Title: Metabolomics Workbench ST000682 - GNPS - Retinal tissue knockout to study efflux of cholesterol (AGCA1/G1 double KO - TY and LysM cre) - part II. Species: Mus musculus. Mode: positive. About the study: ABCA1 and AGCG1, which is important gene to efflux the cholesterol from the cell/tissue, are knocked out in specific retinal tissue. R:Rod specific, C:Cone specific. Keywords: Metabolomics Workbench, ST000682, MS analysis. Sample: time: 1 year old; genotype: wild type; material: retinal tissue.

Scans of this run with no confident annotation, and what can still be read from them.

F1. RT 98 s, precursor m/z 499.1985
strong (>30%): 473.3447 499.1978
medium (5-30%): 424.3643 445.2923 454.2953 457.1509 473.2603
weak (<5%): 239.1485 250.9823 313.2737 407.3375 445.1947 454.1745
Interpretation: Ion formula probably C22H38NaO7P2+. This ion alone may not settle the call. Much of the strong signal is not assigned to this ion.

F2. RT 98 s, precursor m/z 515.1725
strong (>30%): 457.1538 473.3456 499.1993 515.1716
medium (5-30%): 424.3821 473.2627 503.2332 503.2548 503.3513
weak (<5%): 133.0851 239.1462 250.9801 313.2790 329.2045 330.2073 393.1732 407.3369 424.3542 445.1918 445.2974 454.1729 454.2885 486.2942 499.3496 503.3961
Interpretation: Ion formula probably C22H38KO7P2+. This ion alone may not settle the call. Much of the strong signal is not assigned to this ion.

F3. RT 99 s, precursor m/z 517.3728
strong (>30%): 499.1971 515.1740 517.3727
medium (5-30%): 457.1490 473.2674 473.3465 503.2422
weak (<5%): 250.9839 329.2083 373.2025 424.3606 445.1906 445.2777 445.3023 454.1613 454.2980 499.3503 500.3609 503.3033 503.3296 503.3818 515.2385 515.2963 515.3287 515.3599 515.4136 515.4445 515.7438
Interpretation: Ion formula probably C26H54NaO8+. A better scan would help confirm this.

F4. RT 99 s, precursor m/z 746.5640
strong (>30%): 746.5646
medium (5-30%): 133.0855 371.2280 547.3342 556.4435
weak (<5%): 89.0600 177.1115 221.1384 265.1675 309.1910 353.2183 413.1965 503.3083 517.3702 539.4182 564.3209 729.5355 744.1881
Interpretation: Ion formula probably C37H80NO13+.
Peak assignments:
  m/z 89.0600 C4H9O2+
  m/z 133.0855 C6H13O3+
  m/z 177.1115 C8H17O4+
  m/z 371.2280 C16H35O9+
  m/z 539.4182 C28H59O9+
  m/z 547.3342 C24H51O13+
  m/z 729.5355 C37H77O13+
  m/z 746.5646 C37H80NO13+ precursor
Structure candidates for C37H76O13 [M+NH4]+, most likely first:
  0.10 CCCCCCCCCCCCCOCCOCCOCCOCCOCCOCCOCCOCCOCCOCCOCCOCCO
  0.03 CCCCCCCCCCCC(C)OCCOCCOCCOCCOCCOCCOCCOCCOCCOCCOCCOCCO (in silico)
  0.87 not listed

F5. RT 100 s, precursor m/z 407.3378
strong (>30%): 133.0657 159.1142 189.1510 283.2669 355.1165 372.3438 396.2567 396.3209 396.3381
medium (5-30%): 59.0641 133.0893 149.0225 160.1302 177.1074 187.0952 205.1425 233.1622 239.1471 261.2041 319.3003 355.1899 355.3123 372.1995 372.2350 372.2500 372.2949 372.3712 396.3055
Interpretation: Ion formula probably C22H47O6+. This ion alone may not settle the call. Much of the strong signal is not assigned to this ion.

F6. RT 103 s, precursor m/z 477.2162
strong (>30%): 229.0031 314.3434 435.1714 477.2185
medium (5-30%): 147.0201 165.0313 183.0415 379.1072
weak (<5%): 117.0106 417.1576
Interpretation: Ion formula probably C22H39O7P2+.
Peak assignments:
  m/z 147.0201 C5H8O3P+
  m/z 165.0313 C5H10O4P+
  m/z 229.0031 C5H11O6P2+
  m/z 379.1072 C15H25O7P2+
  m/z 435.1714 C19H33O7P2+
  m/z 477.2185 C22H39O7P2+ precursor

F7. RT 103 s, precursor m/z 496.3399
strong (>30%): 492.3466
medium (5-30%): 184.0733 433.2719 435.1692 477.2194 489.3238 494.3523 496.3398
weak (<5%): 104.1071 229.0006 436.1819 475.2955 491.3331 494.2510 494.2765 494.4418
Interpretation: Ion formula C24H51NO7P+; adduct and structure open. Much of the strong signal is not assigned to this ion.

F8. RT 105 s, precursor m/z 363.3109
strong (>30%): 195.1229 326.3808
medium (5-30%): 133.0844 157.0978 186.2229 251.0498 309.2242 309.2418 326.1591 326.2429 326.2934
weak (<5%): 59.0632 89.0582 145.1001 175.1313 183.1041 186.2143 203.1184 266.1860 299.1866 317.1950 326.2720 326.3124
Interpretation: Ion formula probably C20H43O5+. Much of the strong signal is not assigned to this ion.

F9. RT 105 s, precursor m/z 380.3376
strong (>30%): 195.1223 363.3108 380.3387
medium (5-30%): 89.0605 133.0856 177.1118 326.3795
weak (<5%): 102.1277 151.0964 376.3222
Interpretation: Likely 3,6,9,12-Tetraoxatetracosan-1-ol, CCCCCCCCCCCCOCCOCCOCCOCCO or a close isomer (C20H42O5, [M+NH4]+). Likely class: Organooxygen compounds.
Peak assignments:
  m/z 195.1223 C8H19O5+
  m/z 363.3108 C20H43O5+
  m/z 380.3387 C20H46NO5+ precursor
Structure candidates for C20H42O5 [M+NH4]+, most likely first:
  0.79 3,6,9,12-Tetraoxatetracosan-1-ol, CCCCCCCCCCCCOCCOCCOCCOCCO
  0.04 2-[2-[2-[2-(3-methylundecoxy)ethoxy]ethoxy]ethoxy]ethanol, CCCCCCCCC(C)CCOCCOCCOCCOCCO
  0.17 not listed

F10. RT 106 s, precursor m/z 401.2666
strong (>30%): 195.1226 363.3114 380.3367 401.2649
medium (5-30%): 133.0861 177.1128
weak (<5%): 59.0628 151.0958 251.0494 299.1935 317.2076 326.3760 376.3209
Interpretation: Ion formula C20H42KO5+; adduct and structure open. This ion alone may not settle the call.

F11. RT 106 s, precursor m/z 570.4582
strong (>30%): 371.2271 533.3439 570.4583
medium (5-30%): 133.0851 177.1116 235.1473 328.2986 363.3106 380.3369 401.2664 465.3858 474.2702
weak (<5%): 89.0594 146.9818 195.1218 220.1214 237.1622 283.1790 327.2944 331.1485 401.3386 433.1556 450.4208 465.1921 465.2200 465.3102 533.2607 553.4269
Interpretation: Ion formula C29H64NO9+; adduct and structure open. A better scan would help confirm this.

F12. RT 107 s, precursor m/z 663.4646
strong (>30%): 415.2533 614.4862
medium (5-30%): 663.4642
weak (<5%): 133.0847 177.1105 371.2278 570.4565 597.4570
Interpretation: Ion formula probably C33H68NaO11+. This ion alone may not settle the call. Much of the strong signal is not assigned to this ion.

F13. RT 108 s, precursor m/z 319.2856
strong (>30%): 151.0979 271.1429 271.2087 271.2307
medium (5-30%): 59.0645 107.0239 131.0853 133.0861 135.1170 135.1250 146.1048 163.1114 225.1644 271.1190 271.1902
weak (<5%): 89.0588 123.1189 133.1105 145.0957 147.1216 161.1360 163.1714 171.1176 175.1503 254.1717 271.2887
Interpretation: Ion formula probably C18H39O4+. The call may need more than this one scan. Much of the strong signal is not assigned to this ion.

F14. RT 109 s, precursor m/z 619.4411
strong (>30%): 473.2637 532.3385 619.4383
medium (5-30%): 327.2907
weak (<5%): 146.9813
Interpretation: Ion formula probably C31H64NaO10+. This ion alone may not settle the call. Much of the strong signal is not assigned to this ion.

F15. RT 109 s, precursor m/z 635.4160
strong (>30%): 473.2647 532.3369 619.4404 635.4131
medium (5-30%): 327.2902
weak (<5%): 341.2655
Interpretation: Ion formula probably C31H64KO10+. This ion alone may not settle the call.
